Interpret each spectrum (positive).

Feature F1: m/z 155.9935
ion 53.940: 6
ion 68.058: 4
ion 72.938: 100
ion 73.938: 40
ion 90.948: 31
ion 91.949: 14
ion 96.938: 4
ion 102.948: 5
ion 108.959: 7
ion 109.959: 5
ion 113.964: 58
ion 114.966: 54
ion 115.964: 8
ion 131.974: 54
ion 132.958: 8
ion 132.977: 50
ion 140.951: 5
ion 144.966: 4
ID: Reads as inorganic or metal-containing ion. Confidence 0.80. tR 16.6 min.

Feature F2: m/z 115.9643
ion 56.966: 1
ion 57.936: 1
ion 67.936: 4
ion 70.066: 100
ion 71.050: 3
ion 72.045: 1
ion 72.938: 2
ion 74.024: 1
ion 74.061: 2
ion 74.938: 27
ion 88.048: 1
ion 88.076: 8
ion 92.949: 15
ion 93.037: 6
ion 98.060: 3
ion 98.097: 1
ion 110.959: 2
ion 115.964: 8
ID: Reads as inorganic or metal-containing ion. A better scan would help confirm this. Confidence 0.78. tR 16.7 min.

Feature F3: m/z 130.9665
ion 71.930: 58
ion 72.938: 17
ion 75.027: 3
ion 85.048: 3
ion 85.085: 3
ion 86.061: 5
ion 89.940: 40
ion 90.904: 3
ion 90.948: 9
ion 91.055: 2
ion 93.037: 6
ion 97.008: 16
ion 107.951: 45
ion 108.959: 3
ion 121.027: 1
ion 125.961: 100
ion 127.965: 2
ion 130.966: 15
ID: Reads as inorganic or metal-containing ion. Confidence 0.80. tR 16.6 min.

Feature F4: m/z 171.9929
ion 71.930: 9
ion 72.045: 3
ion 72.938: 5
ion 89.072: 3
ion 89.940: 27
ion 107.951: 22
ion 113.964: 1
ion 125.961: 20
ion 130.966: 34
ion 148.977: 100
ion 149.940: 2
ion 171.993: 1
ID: Reads as inorganic or metal-containing ion. Confidence 0.80. tR 16.6 min.

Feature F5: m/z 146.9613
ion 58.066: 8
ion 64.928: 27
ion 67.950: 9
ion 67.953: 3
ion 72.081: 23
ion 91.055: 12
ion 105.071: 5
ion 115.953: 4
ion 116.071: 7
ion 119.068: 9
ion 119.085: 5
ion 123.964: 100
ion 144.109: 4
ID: Reads as inorganic or metal-containing ion. A better scan would help confirm this. Confidence 0.78. tR 16.6 min.

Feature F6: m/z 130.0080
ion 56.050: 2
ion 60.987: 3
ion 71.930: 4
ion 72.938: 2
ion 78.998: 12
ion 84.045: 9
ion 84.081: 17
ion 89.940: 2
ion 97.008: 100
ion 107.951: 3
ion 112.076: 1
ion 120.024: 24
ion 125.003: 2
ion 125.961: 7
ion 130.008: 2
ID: Reads as aluminium adduct ion (AlC3H5NO3+). Confidence 0.52. tR 16.7 min.

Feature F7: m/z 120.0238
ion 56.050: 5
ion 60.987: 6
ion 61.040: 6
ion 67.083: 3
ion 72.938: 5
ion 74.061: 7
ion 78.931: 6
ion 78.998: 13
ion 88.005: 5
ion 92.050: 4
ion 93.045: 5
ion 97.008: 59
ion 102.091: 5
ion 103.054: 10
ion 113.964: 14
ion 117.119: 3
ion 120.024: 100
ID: Unknown. tR 16.6 min.

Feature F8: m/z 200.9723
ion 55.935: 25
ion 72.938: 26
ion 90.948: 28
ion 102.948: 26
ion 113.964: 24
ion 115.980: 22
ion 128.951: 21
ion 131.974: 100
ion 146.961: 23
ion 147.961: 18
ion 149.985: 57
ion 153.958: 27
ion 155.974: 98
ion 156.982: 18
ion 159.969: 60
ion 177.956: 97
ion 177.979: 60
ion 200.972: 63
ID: Reads as inorganic or metal-containing ion. Confidence 0.80. tR 16.7 min.

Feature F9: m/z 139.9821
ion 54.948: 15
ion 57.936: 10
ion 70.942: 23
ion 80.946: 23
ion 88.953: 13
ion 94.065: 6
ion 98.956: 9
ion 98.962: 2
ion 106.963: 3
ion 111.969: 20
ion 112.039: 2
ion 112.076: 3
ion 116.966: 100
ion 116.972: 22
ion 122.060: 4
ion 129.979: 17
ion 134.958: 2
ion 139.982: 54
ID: Reads as inorganic or metal-containing ion. Confidence 0.80. tR 16.7 min.

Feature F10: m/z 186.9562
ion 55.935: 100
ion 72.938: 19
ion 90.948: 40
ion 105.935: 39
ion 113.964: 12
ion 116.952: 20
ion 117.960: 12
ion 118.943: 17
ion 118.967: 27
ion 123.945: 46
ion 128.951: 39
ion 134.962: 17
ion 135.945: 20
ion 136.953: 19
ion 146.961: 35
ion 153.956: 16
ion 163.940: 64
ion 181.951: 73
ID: Reads as inorganic or metal-containing ion. Confidence 0.80. tR 16.6 min.

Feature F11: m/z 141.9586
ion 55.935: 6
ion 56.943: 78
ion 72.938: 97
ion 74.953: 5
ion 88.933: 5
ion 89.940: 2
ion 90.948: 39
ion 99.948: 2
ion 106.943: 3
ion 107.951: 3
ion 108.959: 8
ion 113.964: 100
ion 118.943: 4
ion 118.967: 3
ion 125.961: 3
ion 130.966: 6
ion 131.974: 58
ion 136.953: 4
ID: Reads as inorganic or metal-containing ion. Confidence 0.80. tR 16.7 min.

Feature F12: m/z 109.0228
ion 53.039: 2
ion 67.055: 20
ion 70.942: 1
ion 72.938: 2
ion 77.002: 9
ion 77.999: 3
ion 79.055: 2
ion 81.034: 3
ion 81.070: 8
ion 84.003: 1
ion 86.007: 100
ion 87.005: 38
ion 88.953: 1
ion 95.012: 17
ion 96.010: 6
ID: No confident match or formula. tR 16.6 min.

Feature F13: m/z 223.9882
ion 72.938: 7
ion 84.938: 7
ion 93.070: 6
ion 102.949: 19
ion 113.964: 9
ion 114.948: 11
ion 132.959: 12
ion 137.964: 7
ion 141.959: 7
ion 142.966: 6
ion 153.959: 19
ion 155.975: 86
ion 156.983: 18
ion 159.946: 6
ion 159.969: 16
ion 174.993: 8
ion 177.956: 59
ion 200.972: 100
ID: Reads as inorganic or metal-containing ion. Confidence 0.80. tR 16.6 min.

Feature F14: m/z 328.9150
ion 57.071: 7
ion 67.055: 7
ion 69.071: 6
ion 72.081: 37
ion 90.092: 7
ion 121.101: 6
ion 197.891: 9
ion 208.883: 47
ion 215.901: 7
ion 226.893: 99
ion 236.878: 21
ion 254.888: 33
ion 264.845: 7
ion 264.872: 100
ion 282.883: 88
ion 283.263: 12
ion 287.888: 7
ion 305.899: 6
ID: Reads as inorganic or metal-containing ion. Confidence 0.80. tR 16.6 min.

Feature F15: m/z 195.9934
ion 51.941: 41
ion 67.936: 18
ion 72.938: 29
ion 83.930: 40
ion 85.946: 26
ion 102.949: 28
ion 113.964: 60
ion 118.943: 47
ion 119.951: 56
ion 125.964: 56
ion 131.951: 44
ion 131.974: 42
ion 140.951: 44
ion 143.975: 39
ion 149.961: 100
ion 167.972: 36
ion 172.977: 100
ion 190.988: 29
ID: Reads as inorganic or metal-containing ion. Confidence 0.80. tR 16.7 min.

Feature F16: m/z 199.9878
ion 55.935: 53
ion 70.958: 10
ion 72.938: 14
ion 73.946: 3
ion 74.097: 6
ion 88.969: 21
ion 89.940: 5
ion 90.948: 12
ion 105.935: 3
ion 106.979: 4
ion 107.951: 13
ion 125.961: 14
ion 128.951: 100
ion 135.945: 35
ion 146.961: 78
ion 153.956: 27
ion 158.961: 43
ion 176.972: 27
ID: Reads as inorganic or metal-containing ion. Confidence 0.80. tR 16.6 min.

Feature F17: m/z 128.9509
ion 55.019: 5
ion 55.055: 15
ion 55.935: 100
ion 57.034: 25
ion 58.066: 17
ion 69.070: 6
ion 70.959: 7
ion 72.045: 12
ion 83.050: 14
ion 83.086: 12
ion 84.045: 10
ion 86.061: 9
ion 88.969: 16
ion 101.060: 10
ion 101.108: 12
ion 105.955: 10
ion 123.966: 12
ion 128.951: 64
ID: Reads as inorganic or metal-containing ion. A better scan would help confirm this. Confidence 0.78. tR 16.6 min.

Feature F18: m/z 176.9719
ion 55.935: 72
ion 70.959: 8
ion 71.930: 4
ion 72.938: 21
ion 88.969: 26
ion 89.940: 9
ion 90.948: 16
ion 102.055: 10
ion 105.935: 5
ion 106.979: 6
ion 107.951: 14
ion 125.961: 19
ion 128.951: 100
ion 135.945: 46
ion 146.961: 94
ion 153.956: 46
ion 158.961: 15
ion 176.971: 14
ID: Reads as inorganic or metal-containing ion. Confidence 0.80. tR 16.6 min.

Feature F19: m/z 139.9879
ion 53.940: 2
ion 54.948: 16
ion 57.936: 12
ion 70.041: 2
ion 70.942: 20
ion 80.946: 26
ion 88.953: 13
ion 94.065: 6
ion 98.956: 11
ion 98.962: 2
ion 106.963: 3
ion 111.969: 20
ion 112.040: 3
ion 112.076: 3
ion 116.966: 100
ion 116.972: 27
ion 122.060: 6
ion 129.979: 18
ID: Reads as inorganic or metal-containing ion. Confidence 0.80. tR 16.6 min.

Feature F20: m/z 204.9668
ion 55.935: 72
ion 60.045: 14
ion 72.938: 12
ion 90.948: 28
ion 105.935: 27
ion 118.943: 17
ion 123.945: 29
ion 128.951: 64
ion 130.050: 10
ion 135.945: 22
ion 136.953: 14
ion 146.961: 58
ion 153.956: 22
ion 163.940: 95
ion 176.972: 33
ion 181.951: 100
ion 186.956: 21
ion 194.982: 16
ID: Reads as inorganic or metal-containing ion. Confidence 0.80. tR 16.6 min.

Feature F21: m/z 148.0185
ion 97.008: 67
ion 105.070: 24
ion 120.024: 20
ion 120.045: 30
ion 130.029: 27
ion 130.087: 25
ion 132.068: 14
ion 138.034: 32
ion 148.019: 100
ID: Precursor loses CO to 120.024. tR 16.6 min.

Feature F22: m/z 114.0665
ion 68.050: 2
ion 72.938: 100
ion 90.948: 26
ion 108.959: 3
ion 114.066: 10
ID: Ion formula probably C4H8N3O+. Much of the strong signal is not assigned to this ion. tR 16.6 min.

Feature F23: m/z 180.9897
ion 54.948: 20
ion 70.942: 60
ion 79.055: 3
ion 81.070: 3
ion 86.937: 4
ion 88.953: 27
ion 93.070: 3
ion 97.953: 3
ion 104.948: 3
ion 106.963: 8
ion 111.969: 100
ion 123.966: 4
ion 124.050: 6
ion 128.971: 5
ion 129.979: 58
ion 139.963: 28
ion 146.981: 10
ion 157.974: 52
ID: Reads as inorganic or metal-containing ion. Confidence 0.80. tR 16.7 min.

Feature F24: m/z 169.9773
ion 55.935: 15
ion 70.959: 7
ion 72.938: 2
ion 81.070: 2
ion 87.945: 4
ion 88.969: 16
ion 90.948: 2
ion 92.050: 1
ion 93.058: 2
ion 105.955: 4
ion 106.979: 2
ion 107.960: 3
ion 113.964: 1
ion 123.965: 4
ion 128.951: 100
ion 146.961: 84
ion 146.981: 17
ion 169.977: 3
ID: Reads as inorganic or metal-containing ion. Confidence 0.80. tR 16.6 min.

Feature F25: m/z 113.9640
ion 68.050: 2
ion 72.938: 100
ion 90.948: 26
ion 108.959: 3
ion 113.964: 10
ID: Reads as iron adduct ion (FeC2H4NO+). Confidence 0.96. tR 16.6 min.

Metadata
Organism: Homo sapiens
Study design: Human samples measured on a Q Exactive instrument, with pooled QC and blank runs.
Method: Q Exactive
Title: data grenoble-08-06-2020-blabla
Accession: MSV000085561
